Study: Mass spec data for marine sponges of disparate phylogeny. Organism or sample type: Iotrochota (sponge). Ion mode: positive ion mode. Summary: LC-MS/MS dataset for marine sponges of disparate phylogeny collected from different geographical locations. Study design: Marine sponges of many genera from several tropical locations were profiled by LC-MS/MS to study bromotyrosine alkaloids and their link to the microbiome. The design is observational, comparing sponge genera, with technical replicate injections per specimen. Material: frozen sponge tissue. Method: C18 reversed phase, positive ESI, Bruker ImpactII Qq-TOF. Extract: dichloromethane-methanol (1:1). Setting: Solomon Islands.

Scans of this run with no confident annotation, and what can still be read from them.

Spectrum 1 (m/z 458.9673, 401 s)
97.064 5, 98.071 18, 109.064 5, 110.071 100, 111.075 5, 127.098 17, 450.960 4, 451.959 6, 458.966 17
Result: Likely formula C15H16Br2N4O3 ([M+H]+, ion C15H17Br2N4O3+).
Possible structures for C15H16Br2N4O3 [M+H]+ (probability): COc1c(Br)cc(CC(=O)C(=O)NCCc2c[nH]c(N)n2)cc1Br (in silico), p=0.13; something else, p=0.87
Fragment ions: 458.966 = C15H17Br2N4O3+ precursor; 127.098 = C5H11N4+; 110.071 = C5H8N3+; 98.071 = C4H8N3+; 97.064 = C6H9O+

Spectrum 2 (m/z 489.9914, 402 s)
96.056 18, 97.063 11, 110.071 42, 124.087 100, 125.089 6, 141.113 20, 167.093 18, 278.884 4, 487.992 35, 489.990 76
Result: Small ions: 167.093 C7H11N4O+, 141.113 C6H13N4+, 124.087 C6H10N3+, 110.071 C5H8N3+, 96.056 C4H6N3+. Possible markers: 110.071 (histidine immonium).

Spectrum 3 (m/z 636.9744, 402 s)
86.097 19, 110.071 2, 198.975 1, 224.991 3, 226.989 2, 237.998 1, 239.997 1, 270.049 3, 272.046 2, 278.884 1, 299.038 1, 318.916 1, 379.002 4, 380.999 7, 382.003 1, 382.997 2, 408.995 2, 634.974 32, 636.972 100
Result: Small ions: 110.071 C5H8N3+, 86.097 C5H12N+. Possible markers: 86.097 (leucine or isoleucine immonium).

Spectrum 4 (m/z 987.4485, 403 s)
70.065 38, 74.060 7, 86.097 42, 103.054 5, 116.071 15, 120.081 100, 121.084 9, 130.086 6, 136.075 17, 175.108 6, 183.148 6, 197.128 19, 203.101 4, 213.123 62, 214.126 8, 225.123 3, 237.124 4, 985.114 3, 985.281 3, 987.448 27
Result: Small ions: 136.075 C8H10NO+, 130.086 C6H12NO2+, 120.081 C8H10N+, 116.071 C5H10NO2+, 86.097 C5H12N+, 74.060 C3H8NO+, 70.065 C4H8N+. Possible markers: 136.075 (tyrosine immonium), 120.081 (phenylalanine immonium), 86.097 (leucine or isoleucine immonium).

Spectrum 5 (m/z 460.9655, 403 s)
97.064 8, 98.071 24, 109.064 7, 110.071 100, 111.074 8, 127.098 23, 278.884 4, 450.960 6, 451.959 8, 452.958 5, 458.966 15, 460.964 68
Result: Likely inorganic or metal-containing ion. A better scan would help confirm this.

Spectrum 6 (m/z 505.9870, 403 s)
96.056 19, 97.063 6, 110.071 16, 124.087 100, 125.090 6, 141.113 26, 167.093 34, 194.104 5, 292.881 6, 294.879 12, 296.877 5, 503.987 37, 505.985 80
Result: Small ions: 167.093 C7H11N4O+, 141.113 C6H13N4+, 124.087 C6H10N3+.

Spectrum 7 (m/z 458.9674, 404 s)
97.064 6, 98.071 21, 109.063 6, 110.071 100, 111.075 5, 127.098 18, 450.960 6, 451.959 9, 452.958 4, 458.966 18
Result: Likely formula C15H16Br2N4O3 ([M+H]+, ion C15H17Br2N4O3+).
Possible structures for C15H16Br2N4O3 [M+H]+ (probability): COc1c(Br)cc(CC(=O)C(=O)NCCc2c[nH]c(N)n2)cc1Br (in silico), p=0.13; something else, p=0.87
Fragment ions: 458.966 = C15H17Br2N4O3+ precursor; 127.098 = C5H11N4+; 110.071 = C5H8N3+; 98.071 = C4H8N3+

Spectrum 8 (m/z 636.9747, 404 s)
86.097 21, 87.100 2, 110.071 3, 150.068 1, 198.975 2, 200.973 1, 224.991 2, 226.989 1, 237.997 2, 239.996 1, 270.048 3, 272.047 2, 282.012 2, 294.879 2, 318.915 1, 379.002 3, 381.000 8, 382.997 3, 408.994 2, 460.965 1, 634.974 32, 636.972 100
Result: Small ions: 110.071 C5H8N3+, 86.097 C5H12N+. Possible markers: 86.097 (leucine or isoleucine immonium).

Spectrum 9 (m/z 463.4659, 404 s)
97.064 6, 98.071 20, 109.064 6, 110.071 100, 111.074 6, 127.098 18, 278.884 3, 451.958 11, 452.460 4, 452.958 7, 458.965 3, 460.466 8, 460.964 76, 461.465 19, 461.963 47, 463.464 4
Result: Small ions: 127.098 C5H11N4+, 110.071 C5H8N3+, 98.071 C4H8N3+. Possible markers: 110.071 (histidine immonium).

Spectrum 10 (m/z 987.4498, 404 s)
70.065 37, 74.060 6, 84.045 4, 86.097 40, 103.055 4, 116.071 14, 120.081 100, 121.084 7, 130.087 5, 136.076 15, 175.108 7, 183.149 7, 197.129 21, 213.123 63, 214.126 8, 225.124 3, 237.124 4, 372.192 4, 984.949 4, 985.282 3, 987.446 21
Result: Small ions: 136.076 C8H10NO+, 120.081 C8H10N+, 116.071 C5H10NO2+, 86.097 C5H12N+, 74.060 C3H8NO+, 70.065 C4H8N+. Possible markers: 136.076 (tyrosine immonium), 120.081 (phenylalanine immonium), 86.097 (leucine or isoleucine immonium).

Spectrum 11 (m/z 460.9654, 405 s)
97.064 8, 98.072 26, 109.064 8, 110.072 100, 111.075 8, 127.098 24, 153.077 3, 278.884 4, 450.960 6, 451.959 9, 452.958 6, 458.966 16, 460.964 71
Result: Likely inorganic or metal-containing ion. A better scan would help confirm this.

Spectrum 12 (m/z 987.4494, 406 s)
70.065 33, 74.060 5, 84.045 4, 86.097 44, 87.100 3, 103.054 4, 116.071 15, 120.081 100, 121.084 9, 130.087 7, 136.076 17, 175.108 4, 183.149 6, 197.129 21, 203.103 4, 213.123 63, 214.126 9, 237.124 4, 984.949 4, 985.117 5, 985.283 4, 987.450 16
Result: Small ions: 136.076 C8H10NO+, 130.087 C6H12NO2+, 120.081 C8H10N+, 116.071 C5H10NO2+, 86.097 C5H12N+, 74.060 C3H8NO+, 70.065 C4H8N+. Possible markers: 136.076 (tyrosine immonium), 120.081 (phenylalanine immonium), 86.097 (leucine or isoleucine immonium).

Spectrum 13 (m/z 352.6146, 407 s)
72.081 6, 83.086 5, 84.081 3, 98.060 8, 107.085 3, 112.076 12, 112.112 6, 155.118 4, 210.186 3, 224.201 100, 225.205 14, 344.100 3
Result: Small ions: 112.112 C7H14N+, 112.076 C6H10NO+, 98.060 C5H8NO+, 72.081 C4H10N+.

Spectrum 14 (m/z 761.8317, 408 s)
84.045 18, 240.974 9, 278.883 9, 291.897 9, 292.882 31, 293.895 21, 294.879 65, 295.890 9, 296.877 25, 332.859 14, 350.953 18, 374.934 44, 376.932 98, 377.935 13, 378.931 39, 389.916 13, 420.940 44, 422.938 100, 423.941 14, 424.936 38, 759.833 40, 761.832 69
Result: Small ions: 84.045 C4H6NO+. Possible markers: 84.045 (glutamate or glutamine fragment).

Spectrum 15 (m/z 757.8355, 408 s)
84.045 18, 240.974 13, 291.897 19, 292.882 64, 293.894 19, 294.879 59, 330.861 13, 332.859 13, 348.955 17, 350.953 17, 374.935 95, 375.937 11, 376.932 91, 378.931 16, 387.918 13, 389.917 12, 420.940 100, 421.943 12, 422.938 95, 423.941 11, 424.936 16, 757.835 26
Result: Small ions: 84.045 C4H6NO+. Possible markers: 84.045 (glutamate or glutamine fragment).

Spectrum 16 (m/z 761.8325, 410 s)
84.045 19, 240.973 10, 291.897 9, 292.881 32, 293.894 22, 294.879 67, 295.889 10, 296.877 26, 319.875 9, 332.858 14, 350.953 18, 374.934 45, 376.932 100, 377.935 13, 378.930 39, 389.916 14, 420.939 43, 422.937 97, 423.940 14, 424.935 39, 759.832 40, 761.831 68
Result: Small ions: 84.045 C4H6NO+. Possible markers: 84.045 (glutamate or glutamine fragment).

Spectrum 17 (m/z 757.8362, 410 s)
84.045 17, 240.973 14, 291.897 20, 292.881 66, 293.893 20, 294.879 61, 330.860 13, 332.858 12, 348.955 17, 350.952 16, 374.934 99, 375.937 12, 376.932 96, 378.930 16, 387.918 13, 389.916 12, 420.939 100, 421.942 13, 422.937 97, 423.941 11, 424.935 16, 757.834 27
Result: Small ions: 84.045 C4H6NO+. Possible markers: 84.045 (glutamate or glutamine fragment).

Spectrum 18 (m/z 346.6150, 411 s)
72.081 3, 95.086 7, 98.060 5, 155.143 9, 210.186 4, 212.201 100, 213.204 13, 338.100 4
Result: Small ions: 95.086 C7H11+.

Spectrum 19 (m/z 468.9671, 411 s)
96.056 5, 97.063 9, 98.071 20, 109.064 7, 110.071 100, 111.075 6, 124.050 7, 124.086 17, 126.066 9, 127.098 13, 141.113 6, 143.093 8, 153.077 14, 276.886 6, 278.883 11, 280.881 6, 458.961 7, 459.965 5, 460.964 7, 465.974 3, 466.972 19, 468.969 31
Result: Small ions: 153.077 C6H9N4O+, 143.093 C5H11N4O+, 141.113 C6H13N4+, 126.066 C5H8N3O+, 124.086 C6H10N3+, 124.050 C5H6N3O+.

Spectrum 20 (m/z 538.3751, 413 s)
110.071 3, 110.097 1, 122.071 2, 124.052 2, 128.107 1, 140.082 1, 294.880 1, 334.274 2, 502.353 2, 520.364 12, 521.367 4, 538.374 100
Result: Losses from the precursor: H2O to 520.364, 2 H2O to 502.353. Small ions: 128.107 C7H14NO+, 110.097 C7H12N+, 110.071 C5H8N3+. Possible markers: 110.071 (histidine immonium).

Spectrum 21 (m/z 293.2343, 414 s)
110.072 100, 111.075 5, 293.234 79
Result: Likely formula C16H28N4O ([M+H]+, ion C16H29N4O+).
Fragment ions: 293.234 = C16H29N4O+ precursor; 110.072 = C5H8N3+

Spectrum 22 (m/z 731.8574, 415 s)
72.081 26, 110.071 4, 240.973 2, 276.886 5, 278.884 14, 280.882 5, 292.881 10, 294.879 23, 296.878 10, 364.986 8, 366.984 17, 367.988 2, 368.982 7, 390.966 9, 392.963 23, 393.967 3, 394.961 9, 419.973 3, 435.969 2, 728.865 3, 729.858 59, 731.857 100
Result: Small ions: 110.071 C5H8N3+, 72.081 C4H10N+.
